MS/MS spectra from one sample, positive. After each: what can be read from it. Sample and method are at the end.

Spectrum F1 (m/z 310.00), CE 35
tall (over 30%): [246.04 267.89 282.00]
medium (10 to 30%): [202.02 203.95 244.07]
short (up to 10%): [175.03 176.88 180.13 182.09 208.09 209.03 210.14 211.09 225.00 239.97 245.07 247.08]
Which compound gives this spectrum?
Likely inorganic or metal-containing ion. This scan alone may not settle the call. (p = 0.78). It comes off at 3.0 min.

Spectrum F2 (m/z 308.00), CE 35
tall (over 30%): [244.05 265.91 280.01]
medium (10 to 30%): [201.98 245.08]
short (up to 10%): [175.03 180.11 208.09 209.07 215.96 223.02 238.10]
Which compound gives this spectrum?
Likely inorganic or metal-containing ion. This scan alone may not settle the call. (p = 0.78). It comes off at 3.0 min.

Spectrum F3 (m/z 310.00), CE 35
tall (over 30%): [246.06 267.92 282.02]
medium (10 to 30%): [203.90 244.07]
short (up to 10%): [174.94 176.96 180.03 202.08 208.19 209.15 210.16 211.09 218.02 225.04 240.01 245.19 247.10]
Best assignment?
Likely inorganic or metal-containing ion. This scan alone may not settle the call. (p = 0.78). It comes off at 3.0 min.

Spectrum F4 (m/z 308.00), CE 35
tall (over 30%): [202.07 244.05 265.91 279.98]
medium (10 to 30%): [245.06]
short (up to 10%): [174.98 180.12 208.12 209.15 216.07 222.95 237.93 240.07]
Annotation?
Likely inorganic or metal-containing ion. This scan alone may not settle the call. (p = 0.78). It comes off at 3.0 min.

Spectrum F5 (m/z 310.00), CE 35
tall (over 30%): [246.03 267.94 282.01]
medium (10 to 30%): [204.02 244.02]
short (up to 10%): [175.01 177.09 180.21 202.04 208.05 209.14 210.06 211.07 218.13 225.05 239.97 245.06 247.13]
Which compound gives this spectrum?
Likely inorganic or metal-containing ion. This scan alone may not settle the call. (p = 0.78). It comes off at 3.0 min.

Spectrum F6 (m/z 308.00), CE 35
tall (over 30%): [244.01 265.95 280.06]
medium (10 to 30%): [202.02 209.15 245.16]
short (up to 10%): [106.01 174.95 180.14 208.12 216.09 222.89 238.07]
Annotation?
Likely inorganic or metal-containing ion. This scan alone may not settle the call. (p = 0.78). It comes off at 3.1 min.

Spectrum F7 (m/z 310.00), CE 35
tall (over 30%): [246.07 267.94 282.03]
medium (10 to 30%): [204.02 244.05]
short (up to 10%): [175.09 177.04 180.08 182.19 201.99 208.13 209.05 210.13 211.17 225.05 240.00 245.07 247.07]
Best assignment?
Likely inorganic or metal-containing ion. This scan alone may not settle the call. (p = 0.78). It comes off at 3.1 min.

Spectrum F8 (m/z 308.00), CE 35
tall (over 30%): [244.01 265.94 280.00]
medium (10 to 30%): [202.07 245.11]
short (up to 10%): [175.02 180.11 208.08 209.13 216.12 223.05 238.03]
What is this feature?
Likely inorganic or metal-containing ion. This scan alone may not settle the call. (p = 0.78). It comes off at 3.1 min.

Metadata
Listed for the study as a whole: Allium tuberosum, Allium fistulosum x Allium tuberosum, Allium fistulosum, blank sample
MS platform: LTQ-FT (Thermo Fisher Scientific)
This injection: tissue: leaf; cultivar: Nakamidori; organism: Allium fistulosum x Allium tuberosum
Study: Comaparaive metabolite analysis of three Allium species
